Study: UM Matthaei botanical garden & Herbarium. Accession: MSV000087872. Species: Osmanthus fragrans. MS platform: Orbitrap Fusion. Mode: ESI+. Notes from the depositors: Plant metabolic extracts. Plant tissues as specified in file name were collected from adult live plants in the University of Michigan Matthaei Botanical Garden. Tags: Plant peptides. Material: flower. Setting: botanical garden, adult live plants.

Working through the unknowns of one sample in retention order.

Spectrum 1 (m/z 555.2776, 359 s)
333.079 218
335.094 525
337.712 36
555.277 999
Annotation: Best ion formula, uncertain: C26H44NaO11+. (p = 0.85).
Fragment ions: 333.079 = C11H18NaO10+; 335.094 = C11H20NaO10+; 555.277 = precursor

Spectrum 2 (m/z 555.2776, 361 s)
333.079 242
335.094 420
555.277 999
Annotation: Likely formula C26H44O11 ([M+Na]+, ion C26H44NaO11+). Likely class: Prenol lipids. (p = 0.71).
Fragment ions: 333.079 = C11H18NaO10+; 335.094 = C11H20NaO10+; 555.277 = precursor

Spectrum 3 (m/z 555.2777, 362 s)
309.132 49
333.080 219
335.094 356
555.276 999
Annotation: Best ion formula, uncertain: C26H44NaO11+. (p = 0.88).
Fragment ions: 333.080 = C11H18NaO10+; 335.094 = C11H20NaO10+; 555.276 = precursor

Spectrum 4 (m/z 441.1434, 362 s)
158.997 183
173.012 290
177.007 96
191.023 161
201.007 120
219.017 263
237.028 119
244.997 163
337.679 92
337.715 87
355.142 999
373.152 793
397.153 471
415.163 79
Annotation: Precursor loses CO2 to 397.153, C3H2O3 to 355.142. Formula: undetermined. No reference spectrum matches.

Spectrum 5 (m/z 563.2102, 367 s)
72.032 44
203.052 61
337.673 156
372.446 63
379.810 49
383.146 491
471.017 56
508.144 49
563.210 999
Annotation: Best ion formula, uncertain: C26H36NaO12+. (p = 0.76).
Fragment ions: 203.052 = C6H12NaO6+; 383.146 = C20H24NaO6+; 563.210 = precursor

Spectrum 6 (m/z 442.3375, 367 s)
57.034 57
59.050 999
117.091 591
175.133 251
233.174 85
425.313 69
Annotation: Likely PPG (7), CC(O)COC(C)COC(C)COC(C)COC(C)COC(C)COC(C)CO (C21H44O8, [M+NH4]+). Likely class: Organooxygen compounds. (p = 0.86).
Fragment ions: 57.034 = C3H5O+; 59.050 = C3H7O+; 117.091 = C6H13O2+; 175.133 = C9H19O3+; 233.174 = C12H25O4+
Ranked candidates for C21H44O8 [M+NH4]+: 86% PPG (7), CC(O)COC(C)COC(C)COC(C)COC(C)COC(C)COC(C)CO; 3% CC(O)COCC(C)OCC(C)OCC(C)OCC(C)OCC(C)OCC(C)O; 11% none of these

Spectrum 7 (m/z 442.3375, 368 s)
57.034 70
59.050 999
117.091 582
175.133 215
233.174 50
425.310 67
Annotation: Likely PPG (7), CC(O)COC(C)COC(C)COC(C)COC(C)COC(C)COC(C)CO (C21H44O8, [M+NH4]+). Likely class: Organooxygen compounds. (p = 0.86).
Fragment ions: 57.034 = C3H5O+; 59.050 = C3H7O+; 117.091 = C6H13O2+; 175.133 = C9H19O3+; 233.174 = C12H25O4+; 425.310 = C21H45O8+ (NH3 lost)
Ranked candidates for C21H44O8 [M+NH4]+: 86% PPG (7), CC(O)COC(C)COC(C)COC(C)COC(C)COC(C)COC(C)CO; 3% CC(O)COCC(C)OCC(C)OCC(C)OCC(C)OCC(C)OCC(C)O; 11% none of these

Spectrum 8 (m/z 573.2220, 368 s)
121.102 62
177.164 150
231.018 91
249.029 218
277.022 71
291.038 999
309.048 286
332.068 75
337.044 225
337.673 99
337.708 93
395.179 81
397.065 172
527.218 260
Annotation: Small ions: 121.102 C9H13+. Ranked ion formulas (unconfirmed): C24H37N4O10S+, score 0.12. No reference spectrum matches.

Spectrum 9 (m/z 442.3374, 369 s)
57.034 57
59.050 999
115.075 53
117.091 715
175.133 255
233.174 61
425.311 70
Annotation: Likely PPG (7), CC(O)COC(C)COC(C)COC(C)COC(C)COC(C)COC(C)CO (C21H44O8, [M+NH4]+). Likely class: Organooxygen compounds. (p = 0.86).
Fragment ions: 57.034 = C3H5O+; 59.050 = C3H7O+; 115.075 = C6H11O2+; 117.091 = C6H13O2+; 175.133 = C9H19O3+; 233.174 = C12H25O4+; 425.311 = C21H45O8+ (NH3 lost)
Ranked candidates for C21H44O8 [M+NH4]+: 86% PPG (7), CC(O)COC(C)COC(C)COC(C)COC(C)COC(C)COC(C)CO; 3% CC(O)COCC(C)OCC(C)OCC(C)OCC(C)OCC(C)OCC(C)O; 11% none of these

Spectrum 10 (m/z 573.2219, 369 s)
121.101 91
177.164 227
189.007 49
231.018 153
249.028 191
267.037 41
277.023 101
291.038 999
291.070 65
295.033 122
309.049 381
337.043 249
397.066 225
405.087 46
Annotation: Small ions: 121.101 C9H13+. Ranked ion formulas (unconfirmed): C24H37N4O10S+, score 0.09. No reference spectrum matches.

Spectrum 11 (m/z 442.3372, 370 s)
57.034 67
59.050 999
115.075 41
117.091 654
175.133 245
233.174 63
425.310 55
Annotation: Likely PPG (7), CC(O)COC(C)COC(C)COC(C)COC(C)COC(C)COC(C)CO (C21H44O8, [M+NH4]+). Likely class: Organooxygen compounds. (p = 0.86).
Fragment ions: 57.034 = C3H5O+; 59.050 = C3H7O+; 115.075 = C6H11O2+; 117.091 = C6H13O2+; 175.133 = C9H19O3+; 233.174 = C12H25O4+; 425.310 = C21H45O8+ (NH3 lost)
Ranked candidates for C21H44O8 [M+NH4]+: 86% PPG (7), CC(O)COC(C)COC(C)COC(C)COC(C)COC(C)COC(C)CO; 3% CC(O)COCC(C)OCC(C)OCC(C)OCC(C)OCC(C)OCC(C)O; 11% none of these

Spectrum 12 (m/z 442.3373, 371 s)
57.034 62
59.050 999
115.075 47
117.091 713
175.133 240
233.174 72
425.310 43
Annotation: Likely PPG (7), CC(O)COC(C)COC(C)COC(C)COC(C)COC(C)COC(C)CO (C21H44O8, [M+NH4]+). Likely class: Organooxygen compounds. (p = 0.86).
Fragment ions: 57.034 = C3H5O+; 59.050 = C3H7O+; 115.075 = C6H11O2+; 117.091 = C6H13O2+; 175.133 = C9H19O3+; 233.174 = C12H25O4+; 425.310 = C21H45O8+ (NH3 lost)
Ranked candidates for C21H44O8 [M+NH4]+: 86% PPG (7), CC(O)COC(C)COC(C)COC(C)COC(C)COC(C)COC(C)CO; 3% CC(O)COCC(C)OCC(C)OCC(C)OCC(C)OCC(C)OCC(C)O; 11% none of these

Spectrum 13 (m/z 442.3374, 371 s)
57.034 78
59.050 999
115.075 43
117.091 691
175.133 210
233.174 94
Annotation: Likely PPG (7), CC(O)COC(C)COC(C)COC(C)COC(C)COC(C)COC(C)CO (C21H44O8, [M+NH4]+). Likely class: Organooxygen compounds. (p = 0.86).
Fragment ions: 57.034 = C3H5O+; 59.050 = C3H7O+; 115.075 = C6H11O2+; 117.091 = C6H13O2+; 175.133 = C9H19O3+; 233.174 = C12H25O4+
Ranked candidates for C21H44O8 [M+NH4]+: 86% PPG (7), CC(O)COC(C)COC(C)COC(C)COC(C)COC(C)COC(C)CO; 3% CC(O)COCC(C)OCC(C)OCC(C)OCC(C)OCC(C)OCC(C)O; 11% none of these

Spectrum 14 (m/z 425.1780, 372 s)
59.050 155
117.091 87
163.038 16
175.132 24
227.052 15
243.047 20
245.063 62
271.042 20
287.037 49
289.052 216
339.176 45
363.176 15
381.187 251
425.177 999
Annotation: [M+Na]+ of C19H30O9; a weak lead is C=CC(C)(CCC=C(C)C)OC1OC(COC(=O)CC(=O)O)C(O)C(O)C1O or something close to it. (p = 0.51).
Fragment ions: 59.050 = C3H7O+; 117.091 = C6H13O2+; 163.038 = C9H7O3+; 175.132 = C9H19O3+; 227.052 = C8H12NaO6+; 243.047 = C8H12NaO7+; 245.063 = C8H14NaO7+; 271.042 = C9H12NaO8+; 287.037 = C9H12NaO9+; 289.052 = C9H14NaO9+; 381.187 = C18H30NaO7+ (CO2 lost); 425.177 = precursor
Ranked candidates for C19H30O9 [M+Na]+: 40% C=CC(C)(CCC=C(C)C)OC1OC(COC(=O)CC(=O)O)C(O)C(O)C1O; 19% CC(C)=CCCC(C)=CCOC1OC(COC(=O)CC(=O)O)C(O)C(O)C1O; 41% none of these

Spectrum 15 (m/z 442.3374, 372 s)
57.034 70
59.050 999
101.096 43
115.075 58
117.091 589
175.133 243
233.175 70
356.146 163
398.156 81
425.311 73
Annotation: Likely PPG (7), CC(O)COC(C)COC(C)COC(C)COC(C)COC(C)COC(C)CO (C21H44O8, [M+NH4]+). Likely class: Organooxygen compounds. (p = 0.85).
Fragment ions: 57.034 = C3H5O+; 59.050 = C3H7O+; 101.096 = C6H13O+; 115.075 = C6H11O2+; 117.091 = C6H13O2+; 175.133 = C9H19O3+; 233.175 = C12H25O4+; 425.311 = C21H45O8+ (NH3 lost)
Ranked candidates for C21H44O8 [M+NH4]+: 85% PPG (7), CC(O)COC(C)COC(C)COC(C)COC(C)COC(C)COC(C)CO; 3% CC(O)COCC(C)OCC(C)OCC(C)OCC(C)OCC(C)OCC(C)O; 12% none of these

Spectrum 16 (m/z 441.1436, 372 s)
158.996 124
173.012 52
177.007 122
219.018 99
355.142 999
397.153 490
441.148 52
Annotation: Precursor loses CO2 to 397.153, C3H2O3 to 355.142. Formula: undetermined. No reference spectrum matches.

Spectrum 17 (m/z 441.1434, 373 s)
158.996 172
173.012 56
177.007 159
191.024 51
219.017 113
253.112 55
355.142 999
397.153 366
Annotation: Precursor loses CO2 to 397.153, C3H2O3 to 355.142. Formula: undetermined. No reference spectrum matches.

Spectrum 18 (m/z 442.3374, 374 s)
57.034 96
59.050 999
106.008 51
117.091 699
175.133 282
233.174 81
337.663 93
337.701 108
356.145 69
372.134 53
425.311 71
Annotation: Likely PPG (7), CC(O)COC(C)COC(C)COC(C)COC(C)COC(C)COC(C)CO (C21H44O8, [M+NH4]+). Likely class: Organooxygen compounds. (p = 0.85).
Fragment ions: 57.034 = C3H5O+; 59.050 = C3H7O+; 117.091 = C6H13O2+; 175.133 = C9H19O3+; 425.311 = C21H45O8+ (NH3 lost)
Ranked candidates for C21H44O8 [M+NH4]+: 85% PPG (7), CC(O)COC(C)COC(C)COC(C)COC(C)COC(C)COC(C)CO; 3% CC(O)COCC(C)OCC(C)OCC(C)OCC(C)OCC(C)OCC(C)O; 12% none of these

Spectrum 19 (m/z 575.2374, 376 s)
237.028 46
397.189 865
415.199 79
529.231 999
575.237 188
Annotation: Precursor loses CH2O2 to 529.231. Ranked ion formulas (unconfirmed): C24H39N4O10S+, score 0.26. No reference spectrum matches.

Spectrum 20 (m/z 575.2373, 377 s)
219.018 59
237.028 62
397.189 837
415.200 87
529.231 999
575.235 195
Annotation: Precursor loses CH2O2 to 529.231. Ranked ion formulas (unconfirmed): C28H41NaO9P+, score 0.35; C23H45O12P2+, score 0.31. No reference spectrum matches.

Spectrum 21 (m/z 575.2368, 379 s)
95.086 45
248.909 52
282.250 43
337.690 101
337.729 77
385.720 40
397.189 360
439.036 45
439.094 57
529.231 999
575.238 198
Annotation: Precursor loses CH2O2 to 529.231. Ranked ion formulas (unconfirmed): C32H35N2O8+, score 0.13. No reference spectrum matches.

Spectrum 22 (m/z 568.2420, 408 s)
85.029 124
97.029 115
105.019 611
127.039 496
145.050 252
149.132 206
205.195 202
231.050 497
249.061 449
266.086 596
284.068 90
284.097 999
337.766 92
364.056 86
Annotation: Best ion formula, uncertain: C24H42NO12S+. (p = 0.71).
Fragment ions: 85.029 = C4H5O2+; 97.029 = C5H5O2+; 105.019 = C3H5O4+; 127.039 = C6H7O3+; 145.050 = C6H9O4+; 149.132 = C11H17+; 205.195 = C15H25+; 231.050 = C9H11O7+; 249.061 = C9H13O8+; 266.086 = C9H16NO8+; 284.097 = C9H18NO9+

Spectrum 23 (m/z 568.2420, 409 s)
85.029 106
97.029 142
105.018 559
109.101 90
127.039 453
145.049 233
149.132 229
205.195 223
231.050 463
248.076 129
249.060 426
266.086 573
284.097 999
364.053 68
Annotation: Best ion formula, uncertain: C24H42NO12S+. (p = 0.71).
Fragment ions: 85.029 = C4H5O2+; 97.029 = C5H5O2+; 105.018 = C3H5O4+; 109.101 = C8H13+; 127.039 = C6H7O3+; 145.049 = C6H9O4+; 149.132 = C11H17+; 205.195 = C15H25+; 231.050 = C9H11O7+; 248.076 = C9H14NO7+; 249.060 = C9H13O8+; 266.086 = C9H16NO8+; 284.097 = C9H18NO9+

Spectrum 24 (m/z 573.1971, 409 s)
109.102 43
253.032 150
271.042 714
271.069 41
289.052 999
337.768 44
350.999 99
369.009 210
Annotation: Best ion formula, uncertain: C24H38NaO12S+. (p = 0.60).
Fragment ions: 109.102 = C8H13+; 350.999 = C9H12NaO11S+; 369.009 = C9H14NaO12S+

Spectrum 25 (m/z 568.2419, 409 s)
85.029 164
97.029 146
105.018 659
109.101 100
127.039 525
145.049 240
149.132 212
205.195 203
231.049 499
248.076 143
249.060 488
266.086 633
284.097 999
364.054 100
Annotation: Best ion formula, uncertain: C24H42NO12S+. (p = 0.71).
Fragment ions: 85.029 = C4H5O2+; 97.029 = C5H5O2+; 105.018 = C3H5O4+; 109.101 = C8H13+; 127.039 = C6H7O3+; 145.049 = C6H9O4+; 149.132 = C11H17+; 205.195 = C15H25+; 231.049 = C9H11O7+; 248.076 = C9H14NO7+; 249.060 = C9H13O8+; 266.086 = C9H16NO8+; 284.097 = C9H18NO9+; 364.054 = C9H18NO12S+

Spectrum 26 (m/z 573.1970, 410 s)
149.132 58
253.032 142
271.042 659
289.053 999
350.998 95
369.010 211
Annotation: Best ion formula, uncertain: C24H38NaO12S+. (p = 0.60).
Fragment ions: 149.132 = C11H17+; 369.010 = C9H14NaO12S+

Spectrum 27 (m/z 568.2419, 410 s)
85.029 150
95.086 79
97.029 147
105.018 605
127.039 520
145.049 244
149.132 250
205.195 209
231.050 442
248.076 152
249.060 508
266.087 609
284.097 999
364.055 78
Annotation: Best ion formula, uncertain: C24H42NO12S+. (p = 0.71).
Fragment ions: 85.029 = C4H5O2+; 95.086 = C7H11+; 97.029 = C5H5O2+; 105.018 = C3H5O4+; 127.039 = C6H7O3+; 145.049 = C6H9O4+; 149.132 = C11H17+; 205.195 = C15H25+; 231.050 = C9H11O7+; 248.076 = C9H14NO7+; 249.060 = C9H13O8+; 266.087 = C9H16NO8+; 284.097 = C9H18NO9+; 364.055 = C9H18NO12S+

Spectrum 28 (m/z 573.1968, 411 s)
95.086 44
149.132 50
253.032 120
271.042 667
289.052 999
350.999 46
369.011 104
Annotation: Best ion formula, uncertain: C24H38NaO12S+. (p = 0.60).
Fragment ions: 95.086 = C7H11+; 149.132 = C11H17+; 350.999 = C9H12NaO11S+; 369.011 = C11H13O12S+

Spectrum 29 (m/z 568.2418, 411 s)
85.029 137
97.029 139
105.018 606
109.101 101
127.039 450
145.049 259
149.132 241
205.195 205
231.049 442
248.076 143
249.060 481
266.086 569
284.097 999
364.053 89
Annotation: Best ion formula, uncertain: C24H42NO12S+. (p = 0.71).
Fragment ions: 85.029 = C4H5O2+; 97.029 = C5H5O2+; 105.018 = C3H5O4+; 109.101 = C8H13+; 127.039 = C6H7O3+; 145.049 = C6H9O4+; 149.132 = C11H17+; 205.195 = C15H25+; 231.049 = C9H11O7+; 248.076 = C9H14NO7+; 249.060 = C9H13O8+; 266.086 = C9H16NO8+; 284.097 = C9H18NO9+; 364.053 = C9H18NO12S+
